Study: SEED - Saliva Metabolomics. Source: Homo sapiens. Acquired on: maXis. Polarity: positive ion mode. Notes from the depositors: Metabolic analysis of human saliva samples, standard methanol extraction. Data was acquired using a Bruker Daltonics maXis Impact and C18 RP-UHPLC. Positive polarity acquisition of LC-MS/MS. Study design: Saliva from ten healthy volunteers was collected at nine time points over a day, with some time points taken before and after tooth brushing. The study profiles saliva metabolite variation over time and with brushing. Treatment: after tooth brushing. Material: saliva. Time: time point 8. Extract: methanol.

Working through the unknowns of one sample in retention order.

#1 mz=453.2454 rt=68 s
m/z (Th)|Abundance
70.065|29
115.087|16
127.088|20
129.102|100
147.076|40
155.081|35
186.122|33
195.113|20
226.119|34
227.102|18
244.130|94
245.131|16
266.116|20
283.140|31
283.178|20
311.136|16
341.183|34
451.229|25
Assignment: Fragments with one fitting formula: 115.087 C5H11N2O+, 70.065 C4H8N+.

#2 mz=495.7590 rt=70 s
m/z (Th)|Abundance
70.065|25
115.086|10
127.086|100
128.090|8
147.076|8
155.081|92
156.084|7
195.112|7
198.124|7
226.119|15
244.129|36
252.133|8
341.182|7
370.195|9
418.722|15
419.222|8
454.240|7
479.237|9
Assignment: Fragments with one fitting formula: 115.086 C5H11N2O+, 70.065 C4H8N+.

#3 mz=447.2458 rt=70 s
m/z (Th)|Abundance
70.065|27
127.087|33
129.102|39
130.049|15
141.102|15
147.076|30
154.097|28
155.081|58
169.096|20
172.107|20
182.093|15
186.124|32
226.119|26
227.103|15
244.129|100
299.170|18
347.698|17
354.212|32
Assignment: Fragments with one fitting formula: 70.065 C4H8N+.

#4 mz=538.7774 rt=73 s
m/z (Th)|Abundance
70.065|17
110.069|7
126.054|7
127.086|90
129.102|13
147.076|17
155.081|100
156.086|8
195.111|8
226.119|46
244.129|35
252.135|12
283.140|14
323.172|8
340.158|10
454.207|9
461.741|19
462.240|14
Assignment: Fragments with one fitting formula: 70.065 C4H8N+.

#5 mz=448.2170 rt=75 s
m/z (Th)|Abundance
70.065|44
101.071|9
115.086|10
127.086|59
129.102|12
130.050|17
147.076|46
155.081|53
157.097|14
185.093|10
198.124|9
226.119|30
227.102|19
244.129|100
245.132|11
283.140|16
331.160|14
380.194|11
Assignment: Best ion formula, uncertain: C21H30N5O6+. This ion alone may not settle the call.
Peak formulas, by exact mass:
  m/z 380.194 C17H26N5O5+ loss of C4H4O
  m/z 331.160 C13H23N4O6+
  m/z 283.140 C12H19N4O4+
  m/z 244.129 C10H18N3O4+
  m/z 227.102 C10H15N2O4+
  m/z 226.119 C10H16N3O3+
  m/z 198.124 C9H16N3O2+
  m/z 185.093 C8H13N2O3+
  m/z 157.097 C7H13N2O2+
  m/z 147.076 C5H11N2O3+
  m/z 130.050 C5H8NO3+
  m/z 129.102 C6H13N2O+
  m/z 127.086 C6H11N2O+
  m/z 115.086 C5H11N2O+
  m/z 101.071 C4H9N2O+
  m/z 70.065 C4H8N+

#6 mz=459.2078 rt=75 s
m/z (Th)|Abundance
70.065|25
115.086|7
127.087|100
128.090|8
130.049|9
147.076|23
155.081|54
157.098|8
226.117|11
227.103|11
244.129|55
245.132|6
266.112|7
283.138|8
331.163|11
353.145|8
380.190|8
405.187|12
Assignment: Fragments with one fitting formula: 115.086 C5H11N2O+, 70.065 C4H8N+.

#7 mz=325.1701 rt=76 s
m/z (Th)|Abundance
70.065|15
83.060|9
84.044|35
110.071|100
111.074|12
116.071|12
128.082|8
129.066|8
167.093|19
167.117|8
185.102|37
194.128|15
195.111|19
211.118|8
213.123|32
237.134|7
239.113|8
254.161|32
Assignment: Fragments with one fitting formula: 116.071 C5H10NO2+, 70.065 C4H8N+.

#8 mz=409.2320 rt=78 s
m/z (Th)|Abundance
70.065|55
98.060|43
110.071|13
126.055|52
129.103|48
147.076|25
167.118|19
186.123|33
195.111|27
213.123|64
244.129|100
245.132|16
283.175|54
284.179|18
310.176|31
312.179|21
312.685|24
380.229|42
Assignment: Formula candidates: C21H33N2O6+ (score 0.08, explains 90%). Fragments with one fitting formula: 70.065 C4H8N+.

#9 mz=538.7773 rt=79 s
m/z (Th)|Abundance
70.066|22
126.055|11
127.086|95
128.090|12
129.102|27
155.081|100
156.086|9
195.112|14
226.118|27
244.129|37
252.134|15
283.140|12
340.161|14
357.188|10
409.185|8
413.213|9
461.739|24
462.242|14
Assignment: Fragments with one fitting formula: 70.066 C4H8N+.

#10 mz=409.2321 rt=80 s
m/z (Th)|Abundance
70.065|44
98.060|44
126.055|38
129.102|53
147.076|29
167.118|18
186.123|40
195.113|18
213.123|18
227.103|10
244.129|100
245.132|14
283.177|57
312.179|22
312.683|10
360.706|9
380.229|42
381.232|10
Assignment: Best ion formula, uncertain: C20H31N4O5+. The selected precursor is its M+2 isotope peak.

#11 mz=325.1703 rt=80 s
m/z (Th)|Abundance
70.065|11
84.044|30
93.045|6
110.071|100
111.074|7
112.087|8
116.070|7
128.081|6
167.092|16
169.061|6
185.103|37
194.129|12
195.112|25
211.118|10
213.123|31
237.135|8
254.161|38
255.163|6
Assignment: Fragments with one fitting formula: 116.070 C5H10NO2+, 70.065 C4H8N+.

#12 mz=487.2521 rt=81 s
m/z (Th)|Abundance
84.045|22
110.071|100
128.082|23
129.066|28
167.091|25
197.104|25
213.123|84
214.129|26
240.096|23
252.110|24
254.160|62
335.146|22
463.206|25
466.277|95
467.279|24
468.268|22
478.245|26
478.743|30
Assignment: No annotation.

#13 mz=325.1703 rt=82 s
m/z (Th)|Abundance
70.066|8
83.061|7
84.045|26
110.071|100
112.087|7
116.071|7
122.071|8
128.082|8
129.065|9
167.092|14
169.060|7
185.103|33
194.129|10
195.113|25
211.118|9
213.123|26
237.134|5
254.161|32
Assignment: Fragments with one fitting formula: 116.071 C5H10NO2+, 83.061 C4H7N2+, 70.066 C4H8N+.

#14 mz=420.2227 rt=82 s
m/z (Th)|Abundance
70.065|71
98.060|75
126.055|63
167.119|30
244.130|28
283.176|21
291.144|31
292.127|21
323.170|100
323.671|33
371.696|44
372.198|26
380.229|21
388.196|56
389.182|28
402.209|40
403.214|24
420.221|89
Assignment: Formula candidates: C19H34NO9+ (score 0.89, explains 77%). If right, neutral C19H33NO9, [M+H]+. Assuming C19H34NO9+: fragments: 402.209 C19H32NO8+, 389.182 C18H29O9+, 388.196 C18H30NO8+, 372.198 C18H30NO7+, 323.170 C14H27O8+, 291.144 C13H23O7+, 283.176 C12H27O7+, 126.055 C6H8NO2+, 98.060 C5H8NO+, 70.065 C4H8N+. Mass differences fit H2O to 402.209, CH5N to 389.182, CH4O to 388.196.

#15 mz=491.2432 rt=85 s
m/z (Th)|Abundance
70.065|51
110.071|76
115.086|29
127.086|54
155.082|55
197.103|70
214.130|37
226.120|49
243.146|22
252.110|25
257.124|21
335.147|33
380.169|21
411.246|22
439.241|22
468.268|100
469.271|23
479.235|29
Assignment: Fragments with one fitting formula: 115.086 C5H11N2O+, 70.065 C4H8N+.
